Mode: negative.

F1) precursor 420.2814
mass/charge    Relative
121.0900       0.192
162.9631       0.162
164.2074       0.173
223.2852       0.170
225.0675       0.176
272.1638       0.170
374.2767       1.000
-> Precursor loses CH2O2 to 374.2767. Elutes at 104 s. CE 35.

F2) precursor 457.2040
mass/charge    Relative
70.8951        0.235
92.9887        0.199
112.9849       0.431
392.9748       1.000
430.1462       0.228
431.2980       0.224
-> Best ion formula, uncertain: C20H38ClO7S-. Another ion of the same compound would help confirm this. Some main peaks are unassigned, so the spectrum may be mixed. Elutes at 102 s. CE 35.

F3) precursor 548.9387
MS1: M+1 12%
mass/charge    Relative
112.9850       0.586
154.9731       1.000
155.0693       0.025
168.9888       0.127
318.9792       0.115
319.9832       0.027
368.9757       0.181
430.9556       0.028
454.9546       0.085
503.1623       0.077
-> Likely inorganic or metal-containing ion. (p = 0.80). Elutes at 98 s. CE 35.

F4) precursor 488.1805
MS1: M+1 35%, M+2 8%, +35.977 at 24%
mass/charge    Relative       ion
108.0450       0.243          C6H6NO-
112.9851       0.044
152.0346       1.000          C7H6NO3-
174.0552       0.035
192.0658       0.143          C10H10NO3-
206.0813       0.021
280.0601       0.051          C16H10NO4-
321.1226       0.123          C19H17N2O3-
335.1376       0.035
488.1804       0.558          C27H26N3O6- precursor
-> Likely formula C27H27N3O6 ([M-H]-, ion C27H26N3O6-). (p = 0.87). Elutes at 102 s. CE 35.

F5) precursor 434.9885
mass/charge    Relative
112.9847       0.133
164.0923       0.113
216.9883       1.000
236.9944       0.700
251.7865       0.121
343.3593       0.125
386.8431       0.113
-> Probably not a sample metabolite as such: copper adduct ion, CuC14H14NO11-. (p = 0.54). Elutes at 94 s. CE 35.

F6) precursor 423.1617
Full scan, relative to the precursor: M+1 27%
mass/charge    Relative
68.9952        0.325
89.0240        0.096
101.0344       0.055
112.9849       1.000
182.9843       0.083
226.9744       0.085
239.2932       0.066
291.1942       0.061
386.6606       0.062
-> No annotation. Elutes at 99 s. CE 35.

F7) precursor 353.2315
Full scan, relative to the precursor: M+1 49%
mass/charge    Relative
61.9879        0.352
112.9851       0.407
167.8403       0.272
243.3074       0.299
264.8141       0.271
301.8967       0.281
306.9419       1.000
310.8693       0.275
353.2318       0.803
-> Ion formula C20H33O5-; adduct and structure open. A better scan would help confirm this. Some main peaks are unassigned, so the spectrum may be mixed. Elutes at 101 s. CE 35.

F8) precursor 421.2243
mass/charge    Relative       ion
80.9646        0.760          HO3S-
89.0238        0.054          C3H5O3-
91.0118        0.030
169.9117       0.030
284.7642       0.029
353.1985       0.051
357.2627       0.162          C20H37O5-
375.2728       0.709
415.0160       0.034
421.2248       1.000          C20H37O7S- precursor
-> Likely formula C20H38O7S ([M-H]-, ion C20H37O7S-). (p = 0.86) The spectrum may be mixed. Elutes at 108 s. CE 35.
Ranked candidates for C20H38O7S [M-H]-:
Docusate, CCCCC(CC)COC(=O)CC(C(=O)OCC(CC)CCCC)S(=O)(=O)O 0.26
1,4-dioctoxy-1,4-dioxobutane-2-sulfonic acid, CCCCCCCCOC(=O)CC(C(=O)OCCCCCCCC)S(=O)(=O)O 0.10
2,3-bis(2-ethylhexyl)-2-sulfobutanedioic acid, CCCCC(CC)CC(C(=O)O)C(CC(CC)CCCC)(C(=O)O)S(=O)(=O)O 0.08
something else 0.56

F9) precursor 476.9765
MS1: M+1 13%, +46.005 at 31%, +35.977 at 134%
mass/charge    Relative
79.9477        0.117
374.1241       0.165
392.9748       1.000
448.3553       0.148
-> Likely inorganic or metal-containing ion. (p = 0.65). Elutes at 103 s. CE 35.

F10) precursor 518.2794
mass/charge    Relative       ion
115.8804       0.042
136.0396       0.070          C7H6NO2-
159.1289       0.054
183.1223       0.041
218.1158       0.048
289.2989       0.044
368.9750       0.130
472.2746       1.000          C21H38N5O7-
-> Best ion formula, uncertain: C22H40N5O9-. Another ion of the same compound would help confirm this. (p = 0.87). Elutes at 104 s. CE 35.

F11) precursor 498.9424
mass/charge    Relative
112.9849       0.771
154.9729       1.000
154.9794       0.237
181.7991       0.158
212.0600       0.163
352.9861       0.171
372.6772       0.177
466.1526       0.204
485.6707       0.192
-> Likely inorganic or metal-containing ion. (p = 0.65). Elutes at 97 s. CE 35.

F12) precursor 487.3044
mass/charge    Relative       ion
68.9952        0.317          CH2NaO2-
69.9789        0.091
75.0762        0.085
86.0516        0.094
112.9849       1.000          C2H2NaO4-
125.8644       0.098
294.2658       0.088
332.1679       0.102
405.0583       0.107
463.3293       0.098
-> Best ion formula, uncertain: C27H44NaO6-. Another ion of the same compound would help confirm this. (p = 0.74). Elutes at 97 s. CE 35.

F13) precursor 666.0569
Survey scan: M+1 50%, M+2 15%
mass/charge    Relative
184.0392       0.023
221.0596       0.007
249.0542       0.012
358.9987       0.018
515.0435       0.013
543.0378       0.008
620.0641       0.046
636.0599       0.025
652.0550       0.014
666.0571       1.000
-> Unknown. Elutes at 105 s. CE 35.

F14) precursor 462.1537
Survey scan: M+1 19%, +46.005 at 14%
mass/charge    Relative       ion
122.1433       0.203
146.0238       0.313
148.0400       0.156          C8H6NO2-
184.9649       0.170
212.0614       0.148
252.0654       0.166          C15H10NO3-
262.0494       0.507
280.0602       0.625          C16H10NO4-
312.1227       0.204          C18H18NO4-
462.1544       1.000          C26H24NO7- precursor
-> Likely formula C26H25NO7 ([M-H]-, ion C26H24NO7-). (p = 0.79). Elutes at 104 s. CE 35.

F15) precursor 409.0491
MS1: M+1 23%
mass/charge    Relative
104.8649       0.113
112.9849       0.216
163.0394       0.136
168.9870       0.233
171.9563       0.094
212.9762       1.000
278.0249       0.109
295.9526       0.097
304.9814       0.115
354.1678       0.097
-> Best ion formula, uncertain: C19H16ClO8-. What was isolated is the M+2 isotope of that ion. Elutes at 96 s. CE 35.

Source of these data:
Organism or sample type: Homo sapiens
Acquired on: Obitrap ID-X Tribrid
Material: tibial bone
Time: 219 days post-mortem
Method: HILIC, negative ESI, metabolomics
Decomposition stage: Skeletonised
Clinical group: deceased body donor
Project: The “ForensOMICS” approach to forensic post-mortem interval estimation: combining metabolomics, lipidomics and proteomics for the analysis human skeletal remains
